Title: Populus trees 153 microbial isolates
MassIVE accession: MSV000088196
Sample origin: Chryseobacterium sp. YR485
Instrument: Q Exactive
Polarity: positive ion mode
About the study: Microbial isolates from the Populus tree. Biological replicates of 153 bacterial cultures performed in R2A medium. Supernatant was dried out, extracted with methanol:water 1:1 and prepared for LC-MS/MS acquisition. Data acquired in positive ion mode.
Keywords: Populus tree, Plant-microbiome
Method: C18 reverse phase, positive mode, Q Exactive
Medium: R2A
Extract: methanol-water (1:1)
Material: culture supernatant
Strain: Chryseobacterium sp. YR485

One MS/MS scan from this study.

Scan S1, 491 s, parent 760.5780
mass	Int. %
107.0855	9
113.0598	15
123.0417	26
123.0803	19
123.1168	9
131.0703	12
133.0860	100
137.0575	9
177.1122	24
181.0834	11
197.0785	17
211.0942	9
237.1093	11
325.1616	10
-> C38H82NO13+; most likely C38H78O13 as [M+NH4]+. No structure assigned.
Structure candidates for C38H78O13 [M+NH4]+, most likely first: 0.14 CCCCCCCCCCCCCCOCCOCCOCCOCCOCCOCCOCCOCCOCCOCCOCCOCCO; 0.06 CCCCCCCCCCOCCOCCOCCOCCOCCOCCOCCOCCOCCOCCOCCOCCOCCCC; 0.06 CCCCCCCCOCCOCCOCCOCCOCCOCCOCCOCCOCCOCCOCCOCCOCCCCCC; 0.05 CCCCCCCCCCCCCCCCOC(O)COCCOCCOCCOCCOCCOCCOCCOCCOCCOCCO; 0.04 CCCCCCCCCCCCCCCCOCCOCCOCCOCCOCC(O)COCC(O)COCCOCCOCCOCCO; 0.65 none of these
